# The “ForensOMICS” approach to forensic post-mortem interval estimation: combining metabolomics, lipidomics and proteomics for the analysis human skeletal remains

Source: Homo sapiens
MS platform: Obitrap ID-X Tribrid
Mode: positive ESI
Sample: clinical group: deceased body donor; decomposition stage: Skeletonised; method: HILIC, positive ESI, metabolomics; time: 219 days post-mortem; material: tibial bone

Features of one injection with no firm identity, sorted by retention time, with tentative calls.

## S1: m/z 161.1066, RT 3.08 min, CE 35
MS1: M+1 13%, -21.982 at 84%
strong (>30%): 161.1066 [C10H13N2+ (precursor)]
medium (5-30%): 91.0537 [C7H7+ (C3H6N2 lost)]
weak (<5%): 105.0700 [C8H9+ (C2H4N2 lost)] 115.0539 [C9H7+ (CH6N2 lost)] 134.0593 141.9908 144.0797 [C10H10N+ (NH3 lost)]
Annotation: Tentatively tolazoline, c1ccc(CC2=NCCN2)cc1 (C10H12N2, [M+H]+).
Ranked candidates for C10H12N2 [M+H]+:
- tolazoline, c1ccc(CC2=NCCN2)cc1 64%
- other 36%

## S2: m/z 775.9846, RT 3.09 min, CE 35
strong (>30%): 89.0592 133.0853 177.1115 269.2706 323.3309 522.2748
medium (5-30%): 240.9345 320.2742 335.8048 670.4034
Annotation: Unassigned. The spectrum may be mixed.

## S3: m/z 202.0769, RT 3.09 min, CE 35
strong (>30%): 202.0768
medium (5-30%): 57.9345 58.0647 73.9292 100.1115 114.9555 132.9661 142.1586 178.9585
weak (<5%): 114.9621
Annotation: Reads as inorganic or metal-containing ion. The spectrum may be mixed.

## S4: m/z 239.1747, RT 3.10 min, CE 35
strong (>30%): 89.0591 221.1638 [C13H21N2O+ (H2O lost)] 239.1742 [C13H23N2O2+ (precursor)]
medium (5-30%): 94.0280 [C5H4NO+] 95.0595 [C5H7N2+] 99.0772 109.0757 [C6H9N2+] 133.0851 143.8648 193.1692 [C12H21N2+ (CH2O2 lost)]
Annotation: C13H23N2O2+; most likely C13H22N2O2 as [M+H]+. No structure assigned. The spectrum may be mixed.
Ranked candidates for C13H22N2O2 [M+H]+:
- 10-(1H-imidazol-5-yl)decanoic acid, O=C(O)CCCCCCCCCc1cnc[nH]1 28%
- 9-(1-methylimidazol-2-yl)nonanoic acid, Cn1ccnc1CCCCCCCCC(=O)O 8%
- other 64%

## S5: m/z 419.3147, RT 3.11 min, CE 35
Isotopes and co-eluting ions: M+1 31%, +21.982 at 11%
strong (>30%): 71.0851 [C5H11+] 85.1006 [C6H13+] 149.0226 [C8H5O3+]
medium (5-30%): 70.0287 77.9258 350.3068 383.1753
Annotation: C26H43O4+; most likely C26H42O4 as [M+H]+. No structure assigned.
Ranked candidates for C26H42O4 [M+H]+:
- Diisononyl phthalate, CC(C)CCCCCCOC(=O)c1ccccc1C(=O)OCCCCCCC(C)C 30%
- Bis(3,5,5-trimethylhexyl) phthalate, CC(CCOC(=O)c1ccccc1C(=O)OCCC(C)CC(C)(C)C)CC(C)(C)C 5%
- bis(2,4-dimethylheptyl) benzene-1,2-dicarboxylate, CCCC(C)CC(C)COC(=O)c1ccccc1C(=O)OCC(C)CC(C)CCC 3%
- other 62%

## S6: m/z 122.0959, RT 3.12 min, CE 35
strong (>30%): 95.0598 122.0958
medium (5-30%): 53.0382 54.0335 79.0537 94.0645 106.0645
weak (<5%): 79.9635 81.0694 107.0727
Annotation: C8H12N+; most likely C8H11N as [M+H]+. No structure assigned. The spectrum may be mixed.

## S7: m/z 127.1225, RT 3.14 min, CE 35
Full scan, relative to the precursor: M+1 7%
strong (>30%): 127.1223 [C7H15N2+ (precursor)]
medium (5-30%): 84.0677 85.0755 [C4H9N2+ (C3H6 lost)] 97.0755 [C5H9N2+ (C2H6 lost)] 98.0833
weak (<5%): 55.0413 55.0540 [C4H7+ (C3H8N2 lost)] 56.0491 58.0648 71.0600
Annotation: Tentatively 2-butyl-4,5-dihydro-1H-imidazole, CCCCC1=NCCN1 (C7H14N2, [M+H]+).
Ranked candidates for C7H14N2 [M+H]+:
- 2-butyl-4,5-dihydro-1H-imidazole, CCCCC1=NCCN1 52%
- 4-butyl-2,3-dihydro-1H-imidazole, CCCCC1=CNCN1 5%
- other 43%

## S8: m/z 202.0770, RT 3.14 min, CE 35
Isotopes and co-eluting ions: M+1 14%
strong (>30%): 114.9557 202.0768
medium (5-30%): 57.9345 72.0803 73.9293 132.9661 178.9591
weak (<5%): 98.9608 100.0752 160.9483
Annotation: Reads as inorganic or metal-containing ion.

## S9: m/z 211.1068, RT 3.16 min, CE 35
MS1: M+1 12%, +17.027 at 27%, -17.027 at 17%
strong (>30%): 70.0648 [C4H8N+] 211.1069 [C10H15N2O3+ (precursor)]
medium (5-30%): 114.0542 [C5H8NO2+ (C5H7NO lost)] 207.0312
Annotation: C10H15N2O3+; most likely C10H14N2O3 as [M+H]+. No structure assigned. Likely class: Carboxylic acids and derivatives.
Ranked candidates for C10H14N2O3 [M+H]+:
- Cyclic-Pro-hyp, O=C1C2CC(O)CN2C(=O)C2CCCN12 10%
- other 90%

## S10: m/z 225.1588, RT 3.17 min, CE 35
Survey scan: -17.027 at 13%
strong (>30%): 207.1483 [C12H19N2O+ (H2O lost)] 225.1589 [C12H21N2O2+ (precursor)]
medium (5-30%): 109.0071 124.0989 125.1065 [C7H13N2+] 132.0838 137.9706 146.8845 158.0933 179.1535 [C11H19N2+ (CH2O2 lost)]
Annotation: Ion formula probably C12H21N2O2+.
Ranked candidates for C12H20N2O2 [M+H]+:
- CC1(C)CC2NC(=O)C(C)(C)CC2NC1=O 12%
- other 88%

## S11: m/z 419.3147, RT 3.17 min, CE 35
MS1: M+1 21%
strong (>30%): 71.0851 [C5H11+] 149.0227 [C8H5O3+]
medium (5-30%): 85.1008 [C6H13+]
weak (<5%): 67.0738 74.0137 115.0327 153.9875 154.0663 177.0691 [C14H9+]
Annotation: C26H43O4+; most likely C26H42O4 as [M+H]+. No structure assigned.
Ranked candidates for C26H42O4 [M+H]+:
- Diisononyl phthalate, CC(C)CCCCCCOC(=O)c1ccccc1C(=O)OCCCCCCC(C)C 30%
- Bis(3,5,5-trimethylhexyl) phthalate, CC(CCOC(=O)c1ccccc1C(=O)OCCC(C)CC(C)(C)C)CC(C)(C)C 5%
- bis(2,4-dimethylheptyl) benzene-1,2-dicarboxylate, CCCC(C)CC(C)COC(=O)c1ccccc1C(=O)OCC(C)CC(C)CCC 3%
- other 62%

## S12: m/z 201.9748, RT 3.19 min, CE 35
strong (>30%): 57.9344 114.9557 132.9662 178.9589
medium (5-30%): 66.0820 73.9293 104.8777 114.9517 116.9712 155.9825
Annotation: Reads as inorganic or metal-containing ion. The spectrum may be mixed.

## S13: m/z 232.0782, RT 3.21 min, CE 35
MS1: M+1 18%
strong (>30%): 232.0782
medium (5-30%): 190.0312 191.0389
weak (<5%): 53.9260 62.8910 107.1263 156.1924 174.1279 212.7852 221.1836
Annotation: Ion formula C13H14NOS+; adduct and structure open. This scan alone may not settle the call.

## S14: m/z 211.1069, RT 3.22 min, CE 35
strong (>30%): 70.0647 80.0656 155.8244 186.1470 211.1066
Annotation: Ion formula probably C10H15N2O3+. The spectrum may be mixed.

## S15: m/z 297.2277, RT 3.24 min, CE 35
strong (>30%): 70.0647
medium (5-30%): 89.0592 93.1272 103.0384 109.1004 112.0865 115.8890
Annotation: Ranked ion formulas (unconfirmed): C15H29N4O2+ (score 0.10, explains 69%). The spectrum may be mixed.

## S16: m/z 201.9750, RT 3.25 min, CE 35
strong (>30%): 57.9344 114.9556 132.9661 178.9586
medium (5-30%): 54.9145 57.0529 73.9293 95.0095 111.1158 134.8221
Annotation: Reads as inorganic or metal-containing ion. The spectrum may be mixed.

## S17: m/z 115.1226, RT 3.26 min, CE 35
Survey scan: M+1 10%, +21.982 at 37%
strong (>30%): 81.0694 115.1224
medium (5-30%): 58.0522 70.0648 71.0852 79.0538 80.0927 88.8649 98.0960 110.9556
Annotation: C6H15N2+; most likely C6H14N2 as [M+H]+. No structure assigned.

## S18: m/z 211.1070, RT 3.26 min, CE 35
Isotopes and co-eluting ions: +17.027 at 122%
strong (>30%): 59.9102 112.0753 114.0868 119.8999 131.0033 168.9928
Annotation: Ion formula C10H15N2O3+; adduct and structure open. This scan alone may not settle the call. Some main peaks are unassigned, so the spectrum may be mixed.

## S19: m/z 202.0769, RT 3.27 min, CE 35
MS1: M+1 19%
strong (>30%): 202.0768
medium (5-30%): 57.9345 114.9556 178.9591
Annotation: Reads as inorganic or metal-containing ion. This scan alone may not settle the call.

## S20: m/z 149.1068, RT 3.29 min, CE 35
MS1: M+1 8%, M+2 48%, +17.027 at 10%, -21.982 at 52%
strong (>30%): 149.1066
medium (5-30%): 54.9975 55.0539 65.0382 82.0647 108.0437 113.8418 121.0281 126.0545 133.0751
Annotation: Ion formula probably C9H13N2+.

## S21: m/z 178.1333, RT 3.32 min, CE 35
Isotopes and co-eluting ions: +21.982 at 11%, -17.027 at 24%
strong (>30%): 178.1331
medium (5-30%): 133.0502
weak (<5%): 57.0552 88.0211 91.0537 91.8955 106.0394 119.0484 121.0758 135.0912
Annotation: Ion formula probably C10H16N3+. This scan alone may not settle the call.

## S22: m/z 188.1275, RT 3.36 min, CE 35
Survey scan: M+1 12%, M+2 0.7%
strong (>30%): 142.1219 [C8H16NO+ (CH2O2 lost)]
medium (5-30%): 55.0538 [C4H7+] 86.0595 [C4H8NO+] 112.0750 [C6H10NO+ (C3H8O2 lost)] 127.0985 188.1272 [C9H18NO3+ (precursor)]
weak (<5%): 56.0491 58.0647 70.0647 98.0958
Annotation: Likely 4-methyl-2-(2-oxopropylamino)pentanoic acid, CC(=O)CNC(CC(C)C)C(=O)O or a close isomer (C9H17NO3, [M+H]+).
Ranked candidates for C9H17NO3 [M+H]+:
- 4-methyl-2-(2-oxopropylamino)pentanoic acid, CC(=O)CNC(CC(C)C)C(=O)O 73%
- CC(C)CC(NC(C)C=O)C(=O)O 6%
- other 21%

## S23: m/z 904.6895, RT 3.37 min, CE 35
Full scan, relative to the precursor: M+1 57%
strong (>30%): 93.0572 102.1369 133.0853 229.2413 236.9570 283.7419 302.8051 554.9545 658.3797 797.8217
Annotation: Ion formula probably C46H98NO15+. This scan alone may not settle the call. Some main peaks are unassigned, so the spectrum may be mixed.

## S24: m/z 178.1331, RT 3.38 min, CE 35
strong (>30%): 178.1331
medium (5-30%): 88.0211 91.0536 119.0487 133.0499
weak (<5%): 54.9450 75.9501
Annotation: Tentatively Bethanidine, CN=C(NC)NCc1ccccc1 or a related isomer (C10H15N3, [M+H]+). The spectrum may be mixed.

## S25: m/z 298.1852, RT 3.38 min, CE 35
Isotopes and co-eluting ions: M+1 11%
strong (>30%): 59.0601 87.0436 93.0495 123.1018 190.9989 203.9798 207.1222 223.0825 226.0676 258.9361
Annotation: Ion formula C12H28NO7+; adduct and structure open. This scan alone may not settle the call. Some main peaks are unassigned, so the spectrum may be mixed.

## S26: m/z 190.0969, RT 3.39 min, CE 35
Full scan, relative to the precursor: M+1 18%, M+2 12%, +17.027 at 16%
strong (>30%): 120.0802 [C8H10N+ (C2H2N2O lost)]
medium (5-30%): 78.1100 91.0536 [C7H7+ (C3H5N3O lost)] 103.0538 [C8H7+ (C2H5N3O lost)] 190.0967 [C10H12N3O+ (precursor)]
Annotation: C10H12N3O+; most likely C10H11N3O as [M+H]+. No structure assigned.

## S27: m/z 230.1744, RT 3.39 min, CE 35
strong (>30%): 230.1741 [C12H24NO3+ (precursor)]
medium (5-30%): 60.0805 [C3H10N+] 67.0539 [C5H7+] 81.0694 [C6H9+] 85.0644 [C5H9O+] 104.1065 [C5H14NO+] 109.0915 127.0747 [C7H11O2+] 176.9251 177.2279
Annotation: Ion formula probably C12H24NO3+.

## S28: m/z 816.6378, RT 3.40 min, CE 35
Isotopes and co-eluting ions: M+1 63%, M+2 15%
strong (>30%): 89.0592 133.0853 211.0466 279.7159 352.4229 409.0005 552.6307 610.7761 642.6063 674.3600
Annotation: Ion formula probably C42H90NO13+. This spectrum alone may not be enough to confirm it. Some main peaks are unassigned, so the spectrum may be mixed.

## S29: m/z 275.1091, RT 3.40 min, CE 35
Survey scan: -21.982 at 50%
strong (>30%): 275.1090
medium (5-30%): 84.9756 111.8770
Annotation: Ion formula probably C10H20NaO7+. This scan alone may not settle the call.

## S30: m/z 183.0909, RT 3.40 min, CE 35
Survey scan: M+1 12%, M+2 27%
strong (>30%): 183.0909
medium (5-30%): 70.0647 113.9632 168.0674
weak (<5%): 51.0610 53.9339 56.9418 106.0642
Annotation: Ion formula probably C12H11N2+.

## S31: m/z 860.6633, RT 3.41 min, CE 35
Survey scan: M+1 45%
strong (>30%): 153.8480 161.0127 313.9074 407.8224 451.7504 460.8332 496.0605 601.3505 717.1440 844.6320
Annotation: Ion formula probably C44H94NO14+. This scan alone may not settle the call. Some main peaks are unassigned, so the spectrum may be mixed.

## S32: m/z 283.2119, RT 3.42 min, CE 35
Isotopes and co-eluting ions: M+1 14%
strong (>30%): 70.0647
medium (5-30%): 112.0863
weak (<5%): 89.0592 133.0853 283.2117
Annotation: Ranked ion formulas (unconfirmed): C14H27N4O2+ (score 0.88, explains 74%). The first would be C14H26N4O2 as [M+H]+. If C14H27N4O2+: main product ions: 112.0863 C5H10N3+, 70.0647 C4H8N+.

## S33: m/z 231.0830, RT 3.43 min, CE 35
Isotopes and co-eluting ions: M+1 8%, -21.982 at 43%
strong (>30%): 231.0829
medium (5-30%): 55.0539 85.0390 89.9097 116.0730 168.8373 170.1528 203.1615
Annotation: Ion formula C8H16NaO6+; adduct and structure open. This ion alone may not settle the call.

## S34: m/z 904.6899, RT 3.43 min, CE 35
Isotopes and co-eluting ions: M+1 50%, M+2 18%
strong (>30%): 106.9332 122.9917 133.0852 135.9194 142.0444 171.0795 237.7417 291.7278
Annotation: Ion formula probably C46H98NO15+. This scan alone may not settle the call. Some main peaks are unassigned, so the spectrum may be mixed.
